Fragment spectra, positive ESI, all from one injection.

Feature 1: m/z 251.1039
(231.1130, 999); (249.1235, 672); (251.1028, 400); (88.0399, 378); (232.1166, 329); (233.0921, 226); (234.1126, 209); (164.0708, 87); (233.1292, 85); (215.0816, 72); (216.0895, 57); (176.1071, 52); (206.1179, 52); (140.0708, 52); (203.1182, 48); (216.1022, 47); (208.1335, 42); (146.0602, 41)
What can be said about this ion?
Fragments: 233.0921 C12H13N2O3+, 88.0399 C3H6NO2+. Ion formula probably C12H15N2O4+. It comes off at 3.2 min.

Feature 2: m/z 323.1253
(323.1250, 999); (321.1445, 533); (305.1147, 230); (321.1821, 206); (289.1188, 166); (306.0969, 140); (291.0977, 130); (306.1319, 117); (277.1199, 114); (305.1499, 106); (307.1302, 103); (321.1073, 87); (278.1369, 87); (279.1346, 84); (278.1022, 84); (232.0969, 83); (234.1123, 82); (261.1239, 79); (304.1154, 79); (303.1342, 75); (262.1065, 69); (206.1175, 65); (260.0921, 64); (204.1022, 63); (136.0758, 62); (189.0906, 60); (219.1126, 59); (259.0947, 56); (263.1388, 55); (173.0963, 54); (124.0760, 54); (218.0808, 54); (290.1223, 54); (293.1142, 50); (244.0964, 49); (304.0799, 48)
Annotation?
Ion formula probably C15H19N2O6+. This scan alone may not settle the call. (p = 0.53). It comes off at 3.2 min.

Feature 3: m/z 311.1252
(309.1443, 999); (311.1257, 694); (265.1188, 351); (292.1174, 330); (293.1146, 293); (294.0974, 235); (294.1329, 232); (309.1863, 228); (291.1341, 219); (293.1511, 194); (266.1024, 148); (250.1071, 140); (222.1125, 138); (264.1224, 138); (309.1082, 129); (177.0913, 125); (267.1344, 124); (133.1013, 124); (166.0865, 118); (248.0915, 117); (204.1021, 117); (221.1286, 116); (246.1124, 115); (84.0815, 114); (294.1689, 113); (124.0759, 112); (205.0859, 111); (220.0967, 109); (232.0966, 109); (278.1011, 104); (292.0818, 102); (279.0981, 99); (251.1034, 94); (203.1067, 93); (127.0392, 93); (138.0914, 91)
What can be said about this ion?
Main product ions: 294.0974 C14H16NO6+, 293.1146 C14H17N2O5+, 266.1024 C13H16NO5+, 265.1188 C13H17N2O4+. C14H19N2O6+; most likely C14H18N2O6 as [M+H]+. No structure assigned. It comes off at 3.2 min.

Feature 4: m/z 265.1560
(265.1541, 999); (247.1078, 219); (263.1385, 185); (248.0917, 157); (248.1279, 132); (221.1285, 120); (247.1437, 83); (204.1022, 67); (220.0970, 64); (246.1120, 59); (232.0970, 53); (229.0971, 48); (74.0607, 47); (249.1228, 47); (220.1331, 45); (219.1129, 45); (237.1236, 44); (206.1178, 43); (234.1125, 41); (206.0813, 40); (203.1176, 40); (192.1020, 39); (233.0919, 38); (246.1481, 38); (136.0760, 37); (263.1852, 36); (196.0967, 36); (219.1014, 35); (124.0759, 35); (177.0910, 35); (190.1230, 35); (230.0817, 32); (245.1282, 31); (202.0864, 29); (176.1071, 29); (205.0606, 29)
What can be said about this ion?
Main product ions: 248.1279 C14H18NO3+, 221.1285 C12H17N2O2+. Ion formula probably C14H21N2O3+. (p = 0.66). It comes off at 3.2 min.

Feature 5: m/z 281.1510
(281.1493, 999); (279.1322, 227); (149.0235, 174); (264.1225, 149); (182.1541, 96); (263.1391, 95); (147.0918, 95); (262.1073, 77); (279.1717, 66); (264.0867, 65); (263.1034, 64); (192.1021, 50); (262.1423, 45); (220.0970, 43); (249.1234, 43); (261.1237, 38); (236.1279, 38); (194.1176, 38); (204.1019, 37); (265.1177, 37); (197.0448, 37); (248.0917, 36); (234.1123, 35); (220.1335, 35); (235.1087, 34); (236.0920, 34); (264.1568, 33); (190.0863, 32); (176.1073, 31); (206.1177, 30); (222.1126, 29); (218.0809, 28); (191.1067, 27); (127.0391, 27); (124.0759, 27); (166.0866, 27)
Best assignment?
Assigned ions: 264.1225 C14H18NO4+, 263.1391 C14H19N2O3+, 182.1541 C11H20NO+, 149.0235 C8H5O3+. Ion formula C14H21N2O4+; adduct and structure open. (p = 0.98). It comes off at 3.2 min.

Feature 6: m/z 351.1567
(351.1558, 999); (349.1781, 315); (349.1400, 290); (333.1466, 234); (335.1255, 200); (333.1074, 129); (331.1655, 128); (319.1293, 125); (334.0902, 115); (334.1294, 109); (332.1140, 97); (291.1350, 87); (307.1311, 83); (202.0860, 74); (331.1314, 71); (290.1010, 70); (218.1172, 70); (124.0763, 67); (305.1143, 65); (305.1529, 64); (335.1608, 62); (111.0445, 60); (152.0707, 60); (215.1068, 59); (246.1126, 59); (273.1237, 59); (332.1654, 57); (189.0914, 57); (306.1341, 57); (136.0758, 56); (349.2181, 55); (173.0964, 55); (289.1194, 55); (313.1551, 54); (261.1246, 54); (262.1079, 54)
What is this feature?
Ion formula probably C17H23N2O6+. This scan alone may not settle the call. (p = 0.72). It comes off at 3.2 min.

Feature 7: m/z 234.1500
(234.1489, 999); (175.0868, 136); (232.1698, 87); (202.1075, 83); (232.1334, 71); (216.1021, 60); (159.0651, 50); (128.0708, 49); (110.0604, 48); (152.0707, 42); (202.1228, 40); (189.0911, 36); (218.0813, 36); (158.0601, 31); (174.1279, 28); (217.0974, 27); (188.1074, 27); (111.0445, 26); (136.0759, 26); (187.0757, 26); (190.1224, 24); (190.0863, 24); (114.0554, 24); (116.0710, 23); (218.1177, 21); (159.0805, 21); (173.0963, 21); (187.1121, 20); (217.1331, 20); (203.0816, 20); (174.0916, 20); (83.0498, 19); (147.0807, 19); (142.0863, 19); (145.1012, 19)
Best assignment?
Fragments: 152.0707 C8H10NO2+, 128.0708 C6H10NO2+, 110.0604 C6H8NO+. Ion formula probably C14H20NO2+. It comes off at 3.2 min.

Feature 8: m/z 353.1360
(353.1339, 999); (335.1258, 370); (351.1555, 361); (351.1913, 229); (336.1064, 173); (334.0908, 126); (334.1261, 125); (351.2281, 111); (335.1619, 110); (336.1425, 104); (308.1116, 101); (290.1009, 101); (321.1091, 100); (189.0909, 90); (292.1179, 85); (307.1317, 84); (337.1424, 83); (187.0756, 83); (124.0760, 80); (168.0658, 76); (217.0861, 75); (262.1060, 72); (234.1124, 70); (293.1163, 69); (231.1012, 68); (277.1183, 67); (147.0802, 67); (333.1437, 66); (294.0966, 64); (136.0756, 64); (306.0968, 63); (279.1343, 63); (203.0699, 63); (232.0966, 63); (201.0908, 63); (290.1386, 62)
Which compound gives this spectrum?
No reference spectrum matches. No confident formula. Precursor loses H2O to 335.1258, CH4O to 321.1091, C2H2O3 to 279.1343. It comes off at 3.2 min.

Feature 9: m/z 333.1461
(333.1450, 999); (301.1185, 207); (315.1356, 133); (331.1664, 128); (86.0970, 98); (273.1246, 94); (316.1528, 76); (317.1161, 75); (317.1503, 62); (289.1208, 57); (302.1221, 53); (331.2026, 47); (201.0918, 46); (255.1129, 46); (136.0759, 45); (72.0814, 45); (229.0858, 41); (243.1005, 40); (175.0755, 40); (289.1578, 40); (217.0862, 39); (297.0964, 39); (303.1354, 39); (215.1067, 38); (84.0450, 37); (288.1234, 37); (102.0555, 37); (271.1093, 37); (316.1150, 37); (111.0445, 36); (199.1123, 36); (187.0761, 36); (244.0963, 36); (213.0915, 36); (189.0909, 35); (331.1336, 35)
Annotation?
Ion formula probably C17H21N2O5+. This scan alone may not settle the call. (p = 0.75). It comes off at 3.2 min.

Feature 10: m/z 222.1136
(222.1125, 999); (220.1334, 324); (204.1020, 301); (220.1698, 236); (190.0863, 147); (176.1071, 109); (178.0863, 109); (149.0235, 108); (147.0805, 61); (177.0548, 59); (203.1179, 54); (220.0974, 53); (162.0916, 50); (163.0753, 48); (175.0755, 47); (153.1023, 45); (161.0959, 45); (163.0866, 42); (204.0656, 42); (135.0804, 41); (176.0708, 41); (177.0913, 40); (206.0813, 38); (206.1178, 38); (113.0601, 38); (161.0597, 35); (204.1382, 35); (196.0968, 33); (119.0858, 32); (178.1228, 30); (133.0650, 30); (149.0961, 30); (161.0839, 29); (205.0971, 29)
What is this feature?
Peaks explained: 204.1020 C12H14NO2+, 190.0863 C11H12NO2+, 178.0863 C10H12NO2+, 176.1071 C11H14NO+. C12H16NO3+; most likely C12H15NO3 as [M+H]+. No structure assigned. (p = 0.86). It comes off at 3.2 min.

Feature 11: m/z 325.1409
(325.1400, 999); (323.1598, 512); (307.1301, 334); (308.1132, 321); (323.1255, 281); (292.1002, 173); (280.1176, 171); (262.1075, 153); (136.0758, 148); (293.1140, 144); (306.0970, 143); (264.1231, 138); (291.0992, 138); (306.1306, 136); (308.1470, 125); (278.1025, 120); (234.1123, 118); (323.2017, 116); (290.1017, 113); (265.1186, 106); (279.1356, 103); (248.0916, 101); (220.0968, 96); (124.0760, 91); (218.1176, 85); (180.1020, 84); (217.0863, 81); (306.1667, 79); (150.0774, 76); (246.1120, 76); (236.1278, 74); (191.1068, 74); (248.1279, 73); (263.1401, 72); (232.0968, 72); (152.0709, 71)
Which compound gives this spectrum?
Peaks explained: 308.1132 C15H18NO6+, 307.1301 C15H19N2O5+, 293.1140 C14H17N2O5+, 280.1176 C14H18NO5+, 262.1075 C14H16NO4+, 136.0758 C8H10NO+. Ion formula C15H21N2O6+; adduct and structure open. (p = 0.96). It comes off at 3.2 min.

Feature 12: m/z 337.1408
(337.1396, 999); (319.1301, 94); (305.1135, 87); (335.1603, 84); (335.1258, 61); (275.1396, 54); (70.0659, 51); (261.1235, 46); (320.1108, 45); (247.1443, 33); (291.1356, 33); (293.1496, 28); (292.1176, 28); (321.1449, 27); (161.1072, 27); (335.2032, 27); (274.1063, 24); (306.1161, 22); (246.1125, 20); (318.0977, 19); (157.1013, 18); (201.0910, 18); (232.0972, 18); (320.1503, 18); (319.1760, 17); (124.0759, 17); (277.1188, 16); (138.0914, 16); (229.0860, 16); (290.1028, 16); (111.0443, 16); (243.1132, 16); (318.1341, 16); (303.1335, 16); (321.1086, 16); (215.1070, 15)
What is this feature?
Peaks explained: 319.1301 C16H19N2O5+, 305.1135 C15H17N2O5+, 275.1396 C15H19N2O3+, 70.0659 C4H8N+. Ion formula probably C16H21N2O6+. (p = 0.52). It comes off at 3.2 min.

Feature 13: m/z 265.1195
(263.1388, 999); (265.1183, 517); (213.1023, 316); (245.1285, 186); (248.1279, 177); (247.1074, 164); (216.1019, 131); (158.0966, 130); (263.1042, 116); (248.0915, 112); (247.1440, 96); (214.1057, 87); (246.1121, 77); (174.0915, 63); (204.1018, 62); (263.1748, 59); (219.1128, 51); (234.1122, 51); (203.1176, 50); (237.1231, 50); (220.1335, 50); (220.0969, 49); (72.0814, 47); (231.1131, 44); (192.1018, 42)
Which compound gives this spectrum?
Fragment formulas: 248.0915 C13H14NO4+, 247.1074 C13H15N2O3+, 174.0915 C11H12NO+, 158.0966 C11H12N+. Ion formula probably C13H17N2O4+. It comes off at 3.2 min.

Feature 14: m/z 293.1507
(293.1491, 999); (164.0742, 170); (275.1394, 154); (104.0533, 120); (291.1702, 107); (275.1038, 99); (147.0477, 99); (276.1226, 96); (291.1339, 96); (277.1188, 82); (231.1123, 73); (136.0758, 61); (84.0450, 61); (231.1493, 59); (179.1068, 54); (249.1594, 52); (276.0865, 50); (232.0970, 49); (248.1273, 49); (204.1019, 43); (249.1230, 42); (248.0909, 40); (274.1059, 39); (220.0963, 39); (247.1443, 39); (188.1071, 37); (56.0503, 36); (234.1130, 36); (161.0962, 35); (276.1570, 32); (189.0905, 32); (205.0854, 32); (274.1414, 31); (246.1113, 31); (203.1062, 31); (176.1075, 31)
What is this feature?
Assigned ions: 276.1226 C15H18NO4+, 275.1394 C15H19N2O3+. C15H21N2O4+; most likely C15H20N2O4 as [M+H]+. No structure assigned. (p = 0.85). It comes off at 3.2 min.
Possible structures for C15H20N2O4 [M+H]+ (probability): Filaminast, COc1ccc(C(C)=NOC(N)=O)cc1OC1CCCC1 (0.19) | something else (0.81)

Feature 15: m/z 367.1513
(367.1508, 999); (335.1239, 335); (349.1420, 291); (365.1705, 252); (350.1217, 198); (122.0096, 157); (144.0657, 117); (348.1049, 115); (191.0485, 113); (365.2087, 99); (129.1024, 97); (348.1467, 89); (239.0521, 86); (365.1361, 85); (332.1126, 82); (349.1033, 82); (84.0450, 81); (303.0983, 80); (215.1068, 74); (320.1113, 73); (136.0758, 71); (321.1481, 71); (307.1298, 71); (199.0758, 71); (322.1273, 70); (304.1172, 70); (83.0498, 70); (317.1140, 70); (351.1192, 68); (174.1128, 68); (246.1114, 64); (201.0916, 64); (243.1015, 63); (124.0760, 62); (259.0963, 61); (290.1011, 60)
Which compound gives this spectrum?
Main product ions: 349.1420 C17H21N2O6+, 335.1239 C16H19N2O6+, 144.0657 C6H10NO3+, 122.0096 C2H4NO5+. Ion formula probably C17H23N2O7+. (p = 0.57). It comes off at 3.2 min.

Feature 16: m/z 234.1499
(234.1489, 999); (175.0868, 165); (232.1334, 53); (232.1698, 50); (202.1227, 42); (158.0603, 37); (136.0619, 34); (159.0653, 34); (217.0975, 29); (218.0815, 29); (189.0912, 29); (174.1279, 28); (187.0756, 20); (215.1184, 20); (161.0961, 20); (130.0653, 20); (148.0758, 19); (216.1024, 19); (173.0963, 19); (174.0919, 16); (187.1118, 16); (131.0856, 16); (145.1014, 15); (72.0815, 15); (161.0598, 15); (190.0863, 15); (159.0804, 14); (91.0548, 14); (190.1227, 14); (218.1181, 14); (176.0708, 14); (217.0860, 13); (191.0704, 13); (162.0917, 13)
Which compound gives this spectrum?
Ion formula probably C14H20NO2+. This scan alone may not settle the call. It comes off at 3.3 min.

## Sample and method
Listed for the study as a whole: Synechococcus, environmental samples
Acquired on: Q Exactive HF-X
Preparation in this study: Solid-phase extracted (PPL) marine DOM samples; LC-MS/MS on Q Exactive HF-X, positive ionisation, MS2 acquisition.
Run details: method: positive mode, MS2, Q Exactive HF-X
Title: DOM Interlab-LCMS 2021 - lab 18
Repository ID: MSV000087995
